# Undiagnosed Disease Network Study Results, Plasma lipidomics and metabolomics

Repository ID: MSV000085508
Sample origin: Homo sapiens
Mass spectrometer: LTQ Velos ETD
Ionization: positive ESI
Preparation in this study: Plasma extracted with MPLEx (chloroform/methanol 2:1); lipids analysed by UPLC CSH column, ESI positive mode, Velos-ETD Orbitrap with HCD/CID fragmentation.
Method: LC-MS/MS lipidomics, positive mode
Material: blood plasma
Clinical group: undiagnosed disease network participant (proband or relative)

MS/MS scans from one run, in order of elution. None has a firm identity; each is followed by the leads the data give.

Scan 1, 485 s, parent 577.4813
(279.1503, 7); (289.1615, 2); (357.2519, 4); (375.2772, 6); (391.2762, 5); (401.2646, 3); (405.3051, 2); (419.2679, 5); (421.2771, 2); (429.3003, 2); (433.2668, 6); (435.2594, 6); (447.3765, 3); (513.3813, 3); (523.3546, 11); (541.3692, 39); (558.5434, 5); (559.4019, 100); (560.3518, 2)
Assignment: The ion is C36H65O5+. This scan alone may not settle the call. Some main peaks are unassigned, so the spectrum may be mixed.

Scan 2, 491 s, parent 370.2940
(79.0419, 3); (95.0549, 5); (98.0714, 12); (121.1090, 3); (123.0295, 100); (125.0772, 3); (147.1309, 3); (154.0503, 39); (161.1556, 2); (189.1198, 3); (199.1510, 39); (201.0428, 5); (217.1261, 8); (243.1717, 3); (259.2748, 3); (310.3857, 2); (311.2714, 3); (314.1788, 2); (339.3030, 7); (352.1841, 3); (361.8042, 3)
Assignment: Best ion formula, uncertain: C21H40NO4+. This scan alone may not settle the call.

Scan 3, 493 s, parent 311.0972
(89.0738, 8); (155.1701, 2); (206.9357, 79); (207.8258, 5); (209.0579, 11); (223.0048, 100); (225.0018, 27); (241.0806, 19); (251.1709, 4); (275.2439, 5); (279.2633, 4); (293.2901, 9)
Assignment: Reads as siloxane background ion. This scan alone may not settle the call. (p = 0.93)

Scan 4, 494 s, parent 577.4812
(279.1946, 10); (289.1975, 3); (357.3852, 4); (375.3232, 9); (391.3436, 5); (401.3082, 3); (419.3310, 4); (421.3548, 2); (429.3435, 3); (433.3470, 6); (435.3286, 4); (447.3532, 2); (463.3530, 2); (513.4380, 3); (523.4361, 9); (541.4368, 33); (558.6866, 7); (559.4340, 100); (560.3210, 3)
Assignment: The ion is C36H65O5+. This scan alone may not settle the call. Some main peaks are unassigned, so the spectrum may be mixed.

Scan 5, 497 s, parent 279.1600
(95.0852, 44) [C7H11+]; (107.0853, 6) [C8H11+]; (109.1010, 32) [C8H13+]; (121.1009, 8) [C9H13+]; (123.1166, 32) [C9H15+]; (133.1011, 5) [C10H13+]; (135.1167, 12) [C10H15+]; (137.1325, 33) [C10H17+]; (147.1170, 8) [C11H15+]; (149.0232, 100) [C8H5O3+]; (149.1325, 10) [C11H17+]; (151.1478, 15) [C11H19+]; (159.1165, 7) [C12H15+]; (163.1119, 5) [C11H15O+]; (163.1487, 5) [C12H19+]; (165.1272, 4) [C11H17O+]; (173.1323, 15) [C13H17+]; (177.1276, 8) [C12H17O+]; (181.1219, 7) [C11H17O2+ (C5H6O2 lost)]; (187.1481, 7) [C14H19+ (C2H4O4 lost)]; (191.1429, 6) [C13H19O+ (C3H4O3 lost)]; (195.1377, 16) [C12H19O2+ (C4H4O2 lost)]; (209.1533, 20) [C13H21O2+ (C3H2O2 lost)]; (223.1691, 12) [C14H23O2+ (C2O2 lost)]; (233.2270, 5); (237.1845, 5); (243.2102, 11); (261.2210, 34)
Assignment: Likely formula C16H22O4 ([M+H]+, ion C16H23O4+). Likely class: Benzene and substituted derivatives. (p = 0.97).
Chance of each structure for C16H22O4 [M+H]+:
  0.30 Dibutyl phthalate, CCCCOC(=O)c1ccccc1C(=O)OCCCC
  0.10 Diisobutyl phthalate, CC(C)COC(=O)c1ccccc1C(=O)OCC(C)C
  0.04 MEHP, CCCCC(CC)COC(=O)c1ccccc1C(=O)O
  0.56 other

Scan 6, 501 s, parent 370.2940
(81.1072, 10); (95.0997, 4); (98.0964, 10) [C6H12N+]; (123.0305, 100) [C6H5NO2+•]; (154.0798, 39); (199.0955, 33) [C10H15O4+]; (217.1541, 10); (243.2950, 4); (311.3131, 4); (339.3130, 10); (352.3495, 6)
Assignment: Best ion formula, uncertain: C21H40NO4+. This scan alone may not settle the call. (p = 0.78)

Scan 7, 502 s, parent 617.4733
(335.2189, 1) [C18H32NaO4+]; (337.2346, 16) [C18H34NaO4+]; (339.2503, 18) [C18H36NaO4+]; (617.4738, 100) [C36H66NaO6+ precursor]
Assignment: Best ion formula, uncertain: C36H66NaO6+. (p = 0.68)

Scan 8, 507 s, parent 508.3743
(104.0467, 100); (123.0898, 2); (154.1662, 16); (168.0156, 4); (184.0367, 13) [C4H11NO5P+]; (216.0036, 2); (344.3484, 3); (356.3079, 46); (359.2820, 2); (383.3087, 2); (409.1134, 2); (421.2397, 3); (423.3920, 6); (431.3112, 4); (447.2206, 17); (449.3287, 8); (453.3625, 4); (464.4189, 6); (465.3411, 2); (470.2778, 2); (471.3942, 4); (472.3680, 9); (478.4009, 25); (489.3945, 19); (490.3049, 39); (491.3388, 19); (499.5738, 4); (508.3771, 30) [C26H55NO6P+ precursor]
Assignment: Best ion formula, uncertain: C26H55NO6P+. This scan alone may not settle the call. (p = 0.78)

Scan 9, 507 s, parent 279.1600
(93.0692, 4) [C7H9+]; (95.0851, 51) [C7H11+]; (107.0857, 5) [C8H11+]; (109.1009, 30) [C8H13+]; (121.1011, 6) [C9H13+]; (123.1167, 36) [C9H15+]; (133.1008, 5) [C10H13+]; (135.1168, 9) [C10H15+]; (137.1324, 38) [C10H17+]; (147.1165, 6) [C11H15+]; (149.0232, 100) [C8H5O3+]; (149.1322, 6) [C11H17+]; (151.1479, 14) [C11H19+]; (159.1166, 6) [C12H15+]; (163.1115, 5) [C11H15O+]; (163.1481, 5) [C12H19+]; (167.1060, 4) [C10H15O2+]; (173.1321, 15) [C13H17+]; (177.1270, 9) [C12H17O+]; (181.1225, 8) [C11H17O2+ (C5H6O2 lost)]; (187.1480, 6) [C14H19+ (C2H4O4 lost)]; (191.1427, 8) [C13H19O+ (C3H4O3 lost)]; (195.1377, 17) [C12H19O2+ (C4H4O2 lost)]; (209.1534, 19) [C13H21O2+ (C3H2O2 lost)]; (223.1693, 14) [C14H23O2+ (C2O2 lost)]; (237.1846, 4); (243.2106, 8); (261.2206, 30)
Assignment: Likely formula C16H22O4 ([M+H]+, ion C16H23O4+). Likely class: Benzene and substituted derivatives. (p = 0.97).
Chance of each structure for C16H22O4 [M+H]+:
  0.30 Dibutyl phthalate, CCCCOC(=O)c1ccccc1C(=O)OCCCC
  0.10 Diisobutyl phthalate, CC(C)COC(=O)c1ccccc1C(=O)OCC(C)C
  0.04 MEHP, CCCCC(CC)COC(=O)c1ccccc1C(=O)O
  0.56 other

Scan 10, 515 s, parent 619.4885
(337.2347, 4) [C18H34NaO4+]; (338.2383, 2); (339.2501, 56) [C18H36NaO4+]; (340.2537, 2); (619.4892, 100) [C36H68NaO6+ precursor]
Assignment: Best ion formula, uncertain: C36H68NaO6+. (p = 0.61)

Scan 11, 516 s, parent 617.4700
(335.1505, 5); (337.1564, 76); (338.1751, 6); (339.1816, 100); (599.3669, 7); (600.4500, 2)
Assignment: Best ion formula, uncertain: C36H66NaO6+. This scan alone may not settle the call.

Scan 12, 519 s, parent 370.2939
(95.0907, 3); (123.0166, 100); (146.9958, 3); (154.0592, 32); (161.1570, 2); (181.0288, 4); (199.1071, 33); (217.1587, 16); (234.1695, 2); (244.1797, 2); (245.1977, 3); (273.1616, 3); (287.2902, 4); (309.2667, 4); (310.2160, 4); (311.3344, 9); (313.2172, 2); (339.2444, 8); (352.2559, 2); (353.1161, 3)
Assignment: Best ion formula, uncertain: C21H40NO4+. This scan alone may not settle the call. Some main peaks are unassigned, so the spectrum may be mixed.

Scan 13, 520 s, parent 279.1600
(95.0851, 36) [C7H11+]; (107.0853, 5) [C8H11+]; (109.1010, 28) [C8H13+]; (121.1008, 6) [C9H13+]; (123.1166, 26) [C9H15+]; (133.1011, 4) [C10H13+]; (135.1167, 9) [C10H15+]; (137.1322, 27) [C10H17+]; (147.1165, 4); (149.0231, 100) [C8H5O3+]; (149.1322, 5) [C11H17+]; (151.1478, 11) [C11H19+]; (153.1272, 3); (159.1166, 5) [C12H15+]; (161.1327, 5) [C12H17+]; (163.1119, 5) [C11H15O+]; (163.1479, 5) [C12H19+]; (165.1274, 3); (173.1322, 12) [C13H17+]; (177.1270, 6) [C12H17O+]; (181.1225, 7) [C11H17O2+ (C5H6O2 lost)]; (187.1478, 4) [C14H19+ (C2H4O4 lost)]; (191.1432, 6) [C13H19O+ (C3H4O3 lost)]; (195.1376, 10) [C12H19O2+ (C4H4O2 lost)]; (209.1537, 13) [C13H21O2+ (C3H2O2 lost)]; (223.1690, 10) [C14H23O2+ (C2O2 lost)]; (243.2105, 8); (261.2207, 24)
Assignment: Likely formula C16H22O4 ([M+H]+, ion C16H23O4+). Likely class: Benzene and substituted derivatives. (p = 0.97).
Chance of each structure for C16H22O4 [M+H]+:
  0.30 Dibutyl phthalate, CCCCOC(=O)c1ccccc1C(=O)OCCCC
  0.10 Diisobutyl phthalate, CC(C)COC(=O)c1ccccc1C(=O)OCC(C)C
  0.04 MEHP, CCCCC(CC)COC(=O)c1ccccc1C(=O)O
  0.56 other

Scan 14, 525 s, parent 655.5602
(92.9517, 6); (141.9366, 8); (254.9818, 7); (270.9309, 7); (301.2106, 100) [C15H29N2O4+]; (330.4005, 9); (373.1623, 21); (375.1819, 42); (377.1965, 14); (424.0319, 7); (519.7428, 8); (582.4424, 7); (636.7697, 8); (637.4107, 9)
Assignment: Best ion formula, uncertain: C38H75N2O6+. This scan alone may not settle the call. (p = 0.73)

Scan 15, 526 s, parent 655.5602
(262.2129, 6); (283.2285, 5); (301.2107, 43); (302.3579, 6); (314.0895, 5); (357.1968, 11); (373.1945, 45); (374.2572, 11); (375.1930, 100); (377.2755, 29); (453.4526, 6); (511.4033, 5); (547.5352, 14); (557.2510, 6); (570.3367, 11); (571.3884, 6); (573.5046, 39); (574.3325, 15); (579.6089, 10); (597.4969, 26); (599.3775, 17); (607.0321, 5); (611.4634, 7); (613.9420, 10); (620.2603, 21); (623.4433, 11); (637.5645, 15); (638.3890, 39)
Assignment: Best ion formula, uncertain: C38H75N2O6+. This scan alone may not settle the call.

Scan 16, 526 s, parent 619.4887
(337.2346, 5) [C18H34NaO4+]; (338.2382, 2); (339.2502, 59) [C18H36NaO4+]; (619.4899, 100) [C36H68NaO6+ precursor]
Assignment: Best ion formula, uncertain: C36H68NaO6+. This scan alone may not settle the call. (p = 0.88)

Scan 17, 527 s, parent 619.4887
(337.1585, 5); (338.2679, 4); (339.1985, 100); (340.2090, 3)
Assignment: Best ion formula, uncertain: C36H68NaO6+. This scan alone may not settle the call.

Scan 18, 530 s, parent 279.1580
(93.0696, 3); (95.0852, 32) [C7H11+]; (107.0851, 4) [C8H11+]; (109.1010, 20) [C8H13+]; (121.1010, 6) [C9H13+]; (123.1166, 21) [C9H15+]; (133.1015, 3); (135.1168, 9) [C10H15+]; (137.1322, 21) [C10H17+]; (147.1169, 4); (149.0231, 100) [C8H5O3+]; (149.0961, 4); (149.1323, 7) [C11H17+]; (151.1478, 9) [C11H19+]; (159.1167, 3); (163.1116, 4); (163.1480, 4); (173.1324, 9) [C13H17+]; (177.1280, 4); (177.1638, 2); (181.1221, 4) [C11H17O2+ (C5H6O2 lost)]; (187.1486, 2); (191.1427, 4); (195.1370, 8) [C12H19O2+ (C4H4O2 lost)]; (209.1532, 10) [C13H21O2+ (C3H2O2 lost)]; (223.1685, 6) [C14H23O2+ (C2O2 lost)]; (243.2113, 5); (261.2211, 20)
Assignment: Likely formula C16H22O4 ([M+H]+, ion C16H23O4+). Likely class: Benzene and substituted derivatives. (p = 0.98).
Chance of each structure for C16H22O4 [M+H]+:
  0.30 Dibutyl phthalate, CCCCOC(=O)c1ccccc1C(=O)OCCCC
  0.10 Diisobutyl phthalate, CC(C)COC(=O)c1ccccc1C(=O)OCC(C)C
  0.04 MEHP, CCCCC(CC)COC(=O)c1ccccc1C(=O)O
  0.56 other

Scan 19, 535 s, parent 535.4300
(97.1007, 2) [C7H13+]; (103.0387, 2) [C4H7O3+]; (104.1067, 5); (111.0438, 20) [C6H7O2+]; (115.0751, 6) [C6H11O2+]; (133.0857, 5); (143.0701, 19) [C7H11O3+]; (205.1583, 3) [C14H21O+]; (237.1845, 4) [C15H25O2+]; (245.2258, 2) [C18H29+]; (263.2365, 5) [C18H31O+]; (345.2782, 2) [C23H37O2+]; (359.2933, 5) [C24H39O2+]; (373.3097, 3) [C25H41O2+]; (375.3597, 3) [C26H47O+]; (391.3216, 8) [C25H43O3+]; (401.3403, 3) [C27H45O2+]; (439.3926, 3) [C31H51O+ (C2H8O4 lost)]; (449.3772, 3) [C32H49O+ (CH10O4 lost)]; (457.4038, 20) [C31H53O2+ (C2H6O3 lost)]; (467.3874, 18) [C32H51O2+ (CH8O3 lost)]; (471.4188, 4) [C32H55O2+ (CH2O2 + H2O lost)]; (485.3984, 22) [C32H53O3+ (CH6O2 lost)]; (499.4139, 10) [C33H55O3+ (2 H2O lost)]; (503.4091, 6) [C32H55O4+ (CH4O lost)]; (506.3595, 3); (517.4244, 34) [C33H57O4+ (H2O lost)]; (535.4352, 100) [C33H59O5+ precursor]
Assignment: Best ion formula, uncertain: C33H59O5+. This scan alone may not settle the call. (p = 0.72)
